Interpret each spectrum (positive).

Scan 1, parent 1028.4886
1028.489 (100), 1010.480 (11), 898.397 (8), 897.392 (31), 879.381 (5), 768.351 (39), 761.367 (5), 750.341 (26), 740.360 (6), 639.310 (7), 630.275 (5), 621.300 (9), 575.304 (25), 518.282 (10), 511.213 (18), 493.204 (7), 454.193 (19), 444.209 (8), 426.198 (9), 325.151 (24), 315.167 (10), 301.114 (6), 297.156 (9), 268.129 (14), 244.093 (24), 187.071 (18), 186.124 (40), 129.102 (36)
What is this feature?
Losses from the precursor: H2O to 1010.480. Observed at 163 s.

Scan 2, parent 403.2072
403.207 (72, C18H31N2O8+ (precursor)), 385.196 (13, C18H29N2O7+), 367.186 (16, C18H27N2O6+), 337.175 (3), 319.165 (4), 294.154 (2), 283.165 (5, C14H23N2O4+), 276.143 (11), 275.139 (27, C15H19N2O3+), 258.133 (2), 253.154 (14, C13H21N2O3+), 242.158 (10), 241.154 (100, C12H21N2O3+), 229.133 (6), 212.103 (5), 195.149 (12, C11H19N2O+), 132.102 (3), 128.107 (2), 128.070 (6, C6H10NO2+), 116.071 (2), 112.112 (3)
What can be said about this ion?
Likely formula C18H30N2O8 ([M+H]+, ion C18H31N2O8+). Observed at 168 s.

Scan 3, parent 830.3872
697.350 (3), 669.354 (2), 604.263 (14), 603.262 (100), 585.252 (17), 567.239 (3), 496.275 (4), 471.227 (4), 470.224 (30), 468.283 (2), 452.214 (8), 442.230 (12), 424.218 (5), 397.208 (5), 383.192 (4), 373.172 (3), 372.158 (3), 371.156 (56), 353.145 (22), 325.186 (3), 325.151 (12), 284.124 (5, C12H18N3O5+), 256.129 (17, C11H18N3O4+), 238.119 (5, C11H16N3O3+), 228.134 (6, C10H18N3O3+), 200.139 (10, C9H18N3O2+), 155.081 (5, C7H11N2O2+), 129.102 (3)
What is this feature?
Tentative composition C34H56N9O15+. Observed at 138 s.

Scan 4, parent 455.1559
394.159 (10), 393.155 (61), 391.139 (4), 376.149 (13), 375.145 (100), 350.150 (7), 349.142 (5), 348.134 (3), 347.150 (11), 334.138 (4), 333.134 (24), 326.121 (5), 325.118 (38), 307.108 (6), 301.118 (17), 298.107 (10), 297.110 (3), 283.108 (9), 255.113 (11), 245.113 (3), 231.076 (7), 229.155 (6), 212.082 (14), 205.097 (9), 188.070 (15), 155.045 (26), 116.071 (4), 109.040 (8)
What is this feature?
Candidate ion formulas, none certain: C22H23N4O7+ 0.58. If right, neutral C22H22N4O7, [M+H]+. Under C22H23N4O7+: assigned ions: 393.155 C21H21N4O4+, 391.139 C21H19N4O4+, 350.150 C20H20N3O3+, 325.118 C18H17N2O4+, 307.108 C18H15N2O3+, 301.118 C16H17N2O4+, 298.107 C17H16NO4+, 283.108 C16H15N2O3+, 255.113 C15H15N2O2+, 231.076 C12H11N2O3+, 212.082 C12H10N3O+, 205.097 C11H13N2O2+, 188.070 C11H10NO2+, 155.045 C6H7N2O3+, 116.071 C5H10NO2+, 109.040 C5H5N2O+. Observed at 159 s.

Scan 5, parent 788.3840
788.382 (100, C37H54N7O12+ (precursor)), 770.372 (8, C37H52N7O11+), 676.301 (16), 675.298 (67, C31H43N6O11+), 657.288 (10), 526.251 (23, C23H36N5O9+), 498.254 (24), 469.230 (28), 449.202 (11), 441.233 (11), 431.193 (7), 413.166 (38), 385.188 (7), 356.145 (52), 340.186 (23), 320.160 (23), 266.114 (11), 264.143 (6), 263.139 (67, C14H19N2O3+), 259.092 (7, C10H15N2O6+), 229.155 (10, C11H21N2O3+), 227.103 (40, C10H15N2O4+), 211.144 (20, C11H19N2O2+), 199.107 (11, C9H15N2O3+), 183.149 (23, C10H19N2O+), 155.081 (15, C7H11N2O2+), 129.102 (7, C6H13N2O+), 127.087 (7, C6H11N2O+)
Annotation?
Likely formula C37H53N7O12 ([M+H]+, ion C37H54N7O12+). Observed at 180 s.
Chance of each structure for C37H53N7O12 [M+H]+: 13% CCC(C)C(N)C(=O)N1CCCC1C(=O)NC(CCC(=O)O)C(=O)NC(CCC(=O)O)C(=O)NCC(=O)N1CCCC1C(=O)NC(Cc1ccccc1)C(=O)O (in silico) | 87% other

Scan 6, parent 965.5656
965.565 (59, C45H77N10O13+ (precursor)), 947.553 (18, C45H75N10O12+), 853.484 (25), 852.481 (97, C39H66N9O12+), 834.469 (19, C39H64N9O11+), 752.436 (21), 751.434 (100), 734.424 (20), 733.424 (83), 723.439 (40), 715.413 (16), 707.404 (19), 650.386 (49), 638.350 (56), 622.393 (16), 620.340 (51), 537.303 (52), 523.287 (20), 522.328 (21), 519.291 (21), 504.317 (15), 421.280 (23), 409.244 (41), 391.234 (40), 308.197 (74, C16H26N3O3+), 215.139 (43, C10H19N2O3+), 211.144 (48, C11H19N2O2+), 183.149 (37, C10H19N2O+)
Which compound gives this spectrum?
[M+H]+ of C45H76N10O13; a weak lead is CCC(C)C(N)C(=O)N1CCCC1C(=O)N1CCCC1C(=O)NC(CC(C)C)C(=O)NC(C(=O)NC(CCC(N)=O)C(=O)NC(C(=O)N1CCCC1C(=O)NC(C(=O)O)C(C)C)C(C)O)C(C)O or something close to it. Class: Polypeptides. Observed at 189 s.
Chance of each structure for C45H76N10O13 [M+H]+: 50% CCC(C)C(N)C(=O)N1CCCC1C(=O)N1CCCC1C(=O)NC(CC(C)C)C(=O)NC(C(=O)NC(CCC(N)=O)C(=O)NC(C(=O)N1CCCC1C(=O)NC(C(=O)O)C(C)C)C(C)O)C(C)O | 50% other

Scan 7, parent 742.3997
742.398 (66, C33H56N7O12+ (precursor)), 644.333 (7), 643.329 (30, C28H47N6O11+), 630.309 (11, C26H44N7O11+), 595.344 (17), 567.351 (18), 497.281 (15), 496.276 (100), 478.265 (11), 469.284 (8), 468.281 (58), 398.203 (20), 397.208 (86), 383.192 (69), 369.213 (28), 365.182 (12), 355.197 (14), 341.182 (34), 300.155 (10, C13H22N3O5+), 284.124 (92), 247.129 (11), 244.129 (8, C10H18N3O4+), 243.134 (7, C11H19N2O4+), 213.160 (8, C11H21N2O2+), 197.128 (18, C10H17N2O2+), 169.133 (17, C9H17N2O+), 155.081 (12, C7H11N2O2+), 129.102 (12, C6H13N2O+)
What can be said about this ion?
[M+H]+ of C33H55N7O12; a weak lead is CCC(C)C(NC(=O)C(CCC(=O)O)NC(=O)CNC(=O)C1CCCN1C(=O)C(N)C(C)C)C(=O)NC(C(=O)NC(CCC(=O)O)C(=O)O)C(C)C or something close to it. Observed at 148 s.
Chance of each structure for C33H55N7O12 [M+H]+: 60% CCC(C)C(NC(=O)C(CCC(=O)O)NC(=O)CNC(=O)C1CCCN1C(=O)C(N)C(C)C)C(=O)NC(C(=O)NC(CCC(=O)O)C(=O)O)C(C)C | 3% CC(C)CC(NC(=O)C(CCC(=O)O)NC(=O)CNC(=O)C1CCCN1C(=O)C(N)C(C)C)C(=O)NC(C(=O)NC(CCC(=O)O)C(=O)O)C(C)C (in silico) | 37% other

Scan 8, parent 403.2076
403.207 (62, C18H31N2O8+ (precursor)), 386.200 (12), 385.197 (100, C18H29N2O7+), 368.189 (11), 367.186 (97, C18H27N2O6+), 357.201 (3), 349.176 (9, C18H25N2O5+), 339.191 (4), 337.176 (4), 321.181 (5, C17H25N2O4+), 320.168 (2), 319.165 (21, C17H23N2O4+), 299.186 (4), 258.133 (4, C12H20NO5+), 253.155 (3), 251.139 (3), 244.118 (9, C11H18NO5+), 242.158 (5), 241.154 (67, C12H21N2O3+), 226.107 (8, C11H16NO4+), 211.144 (4), 210.112 (4, C11H16NO3+), 208.097 (4), 195.149 (9, C11H19N2O+)
What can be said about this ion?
Likely formula C18H30N2O8 ([M+H]+, ion C18H31N2O8+). Class: Carboxylic acids and derivatives. Observed at 147 s.

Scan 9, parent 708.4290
497.316 (6), 496.312 (53, C24H42N5O6+), 479.306 (5), 478.302 (36), 468.318 (23), 451.291 (4), 398.247 (12), 397.244 (100), 395.264 (16), 379.233 (13), 374.170 (4), 369.249 (16), 352.223 (5), 336.155 (10, C16H22N3O5+), 312.191 (7, C15H26N3O4+), 298.176 (33), 296.197 (27, C15H26N3O3+), 280.166 (8, C14H22N3O3+), 213.123 (94, C10H17N2O3+), 201.123 (4), 199.144 (6, C10H19N2O2+), 199.107 (6, C9H15N2O3+), 197.128 (28, C10H17N2O2+), 169.133 (15, C9H17N2O+), 129.102 (4, C6H13N2O+), 120.080 (5, C8H10N+), 116.070 (11, C5H10NO2+), 110.071 (5, C5H8N3+)
What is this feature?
Likely CC(C)C(NC(=O)C(NC(=O)C1CCCN1C(=O)C(N)C(C)O)C(C)C)C(=O)NC(C(=O)N1CCCC1C(=O)N1CCCC1C(=O)O)C(C)C or a close isomer (C34H57N7O9, [M+H]+). Class: Polypeptides. Observed at 164 s.
Chance of each structure for C34H57N7O9 [M+H]+: 80% CC(C)C(NC(=O)C(NC(=O)C1CCCN1C(=O)C(N)C(C)O)C(C)C)C(=O)NC(C(=O)N1CCCC1C(=O)N1CCCC1C(=O)O)C(C)C | 20% other

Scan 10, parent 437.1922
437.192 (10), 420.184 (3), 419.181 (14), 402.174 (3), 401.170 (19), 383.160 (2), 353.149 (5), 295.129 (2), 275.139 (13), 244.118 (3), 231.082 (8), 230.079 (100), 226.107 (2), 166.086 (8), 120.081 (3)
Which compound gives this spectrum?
Candidate ion formulas, none certain: C21H29N2O8+ 0.76. If right, neutral C21H28N2O8, [M+H]+. Under C21H29N2O8+: main product ions: 419.181 C21H27N2O7+, 401.170 C21H25N2O6+, 353.149 C20H21N2O4+, 275.139 C15H19N2O3+, 166.086 C9H12NO2+. Losses from the precursor: H2O to 419.181, 2 H2O to 401.170, C6H10O5 to 275.139. Observed at 155 s.

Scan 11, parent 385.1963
385.197 (80, C18H29N2O7+ (precursor)), 368.190 (15), 367.185 (85, C18H27N2O6+), 349.175 (20, C18H25N2O5+), 328.194 (11), 325.105 (8), 321.181 (25, C17H25N2O4+), 319.165 (31, C17H23N2O4+), 307.094 (17), 245.138 (76, C12H21O5+), 242.158 (9), 241.155 (100, C12H21N2O3+), 229.155 (30, C11H21N2O3+), 227.128 (19, C12H19O4+), 226.107 (22, C11H16NO4+), 210.113 (14, C11H16NO3+), 209.091 (8, C10H13N2O3+), 208.096 (12, C11H14NO3+), 206.081 (18, C11H12NO3+), 195.149 (41, C11H19N2O+), 188.070 (14, C11H10NO2+), 162.091 (12, C10H12NO+), 136.075 (11, C8H10NO+), 132.102 (16, C6H14NO2+), 129.102 (15, C6H13N2O+), 128.070 (23, C6H10NO2+), 120.081 (11, C8H10N+), 116.071 (21, C5H10NO2+)
Annotation?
Likely formula C18H28N2O7 ([M+H]+, ion C18H29N2O7+). Observed at 147 s.

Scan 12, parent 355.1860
355.186 (52, C17H27N2O6+ (precursor)), 338.179 (3), 337.175 (30, C17H25N2O5+), 320.169 (10), 319.165 (91, C17H23N2O4+), 313.116 (3), 310.184 (6), 309.181 (62, C16H25N2O4+), 307.165 (12, C16H23N2O4+), 227.079 (2), 223.144 (5, C12H19N2O2+), 212.147 (3), 212.128 (11, C11H18NO3+), 211.144 (100, C11H19N2O2+), 211.108 (2), 209.128 (3), 195.149 (4, C11H19N2O+), 194.117 (11, C11H16NO2+), 167.082 (6, C8H11N2O2+), 166.122 (3), 146.060 (7, C9H8NO+), 139.112 (2), 139.086 (4), 129.102 (3), 128.070 (3), 120.081 (3), 116.070 (3), 110.071 (2)
Identity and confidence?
[M+H]+ of C17H26N2O6; a weak lead is CC(C)CC1C(=O)N2CCCC2C2(O)OC(C(=O)O)(C(C)C)C(=O)N12 or something close to it. Observed at 136 s.
Chance of each structure for C17H26N2O6 [M+H]+: 27% CC(C)CC1C(=O)N2CCCC2C2(O)OC(C(=O)O)(C(C)C)C(=O)N12 | 73% other

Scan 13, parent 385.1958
385.198 (44, C18H29N2O7+ (precursor)), 367.184 (86), 357.202 (8, C17H29N2O6+), 338.178 (12), 337.175 (82, C17H25N2O5+), 319.165 (100, C17H23N2O4+), 273.160 (15, C16H21N2O2+), 258.134 (14, C12H20NO5+), 254.113 (16), 253.154 (8, C13H21N2O3+), 251.139 (9, C13H19N2O3+), 241.154 (69, C12H21N2O3+), 226.155 (10), 226.107 (24, C11H16NO4+), 212.103 (9), 211.107 (14, C10H15N2O3+), 210.112 (38, C11H16NO3+), 208.097 (12, C11H14NO3+), 201.123 (10, C9H17N2O3+), 197.128 (11, C10H17N2O2+), 197.092 (74, C9H13N2O3+), 195.149 (18, C11H19N2O+), 189.123 (22, C8H17N2O3+), 178.086 (18, C10H12NO2+), 143.118 (16, C7H15N2O+), 132.102 (24, C6H14NO2+), 129.102 (15, C6H13N2O+), 116.070 (21, C5H10NO2+)
Identity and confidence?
Tentative composition C18H29N2O7+. Another ion of the same compound would help confirm this. Observed at 161 s.

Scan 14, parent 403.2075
403.207 (70, C18H31N2O8+ (precursor)), 386.200 (10), 385.197 (76, C18H29N2O7+), 368.190 (12), 367.186 (100, C18H27N2O6+), 349.175 (6, C18H25N2O5+), 337.175 (4, C17H25N2O5+), 321.180 (3), 320.167 (2), 319.165 (24, C17H23N2O4+), 258.134 (4), 253.153 (3), 251.138 (3), 244.118 (21, C11H18NO5+), 243.134 (4), 242.158 (4), 241.154 (54, C12H21N2O3+), 226.107 (9, C11H16NO4+), 210.112 (5, C11H16NO3+), 208.096 (5, C11H14NO3+), 207.064 (2), 195.149 (8, C11H19N2O+), 132.101 (3), 129.101 (4), 126.054 (3), 120.080 (2), 116.070 (4, C5H10NO2+), 102.054 (2)
Which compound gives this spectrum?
Likely formula C18H30N2O8 ([M+H]+, ion C18H31N2O8+). Class: Carboxylic acids and derivatives. Observed at 142 s.

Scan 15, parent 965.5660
965.564 (64, C45H77N10O13+ (precursor)), 947.555 (22, C45H75N10O12+), 853.482 (19), 852.482 (95, C39H66N9O12+), 834.471 (20), 755.430 (18), 752.439 (20), 751.434 (100), 734.424 (22), 733.424 (89), 723.439 (38), 707.405 (19), 650.387 (46), 638.350 (67), 622.391 (15), 620.340 (50), 537.302 (44), 522.329 (21), 519.292 (19), 504.318 (24), 421.281 (26), 409.244 (38), 391.233 (40), 308.197 (75, C16H26N3O3+), 230.113 (15, C9H16N3O4+), 215.139 (33, C10H19N2O3+), 211.144 (43, C11H19N2O2+), 183.149 (41, C10H19N2O+)
What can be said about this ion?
[M+H]+ of C45H76N10O13; a weak lead is CCC(C)C(N)C(=O)N1CCCC1C(=O)N1CCCC1C(=O)NC(CC(C)C)C(=O)NC(C(=O)NC(CCC(N)=O)C(=O)NC(C(=O)N1CCCC1C(=O)NC(C(=O)O)C(C)C)C(C)O)C(C)O or something close to it. Class: Polypeptides. Observed at 194 s.
Chance of each structure for C45H76N10O13 [M+H]+: 50% CCC(C)C(N)C(=O)N1CCCC1C(=O)N1CCCC1C(=O)NC(CC(C)C)C(=O)NC(C(=O)NC(CCC(N)=O)C(=O)NC(C(=O)N1CCCC1C(=O)NC(C(=O)O)C(C)C)C(C)O)C(C)O | 50% other

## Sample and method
Organism: Streptomyces sp.
Mass spectrometer: Q Exactive
Extract: methanol
Time: 14 days
Material: culture extract
Medium: ISP-2 agar
Method: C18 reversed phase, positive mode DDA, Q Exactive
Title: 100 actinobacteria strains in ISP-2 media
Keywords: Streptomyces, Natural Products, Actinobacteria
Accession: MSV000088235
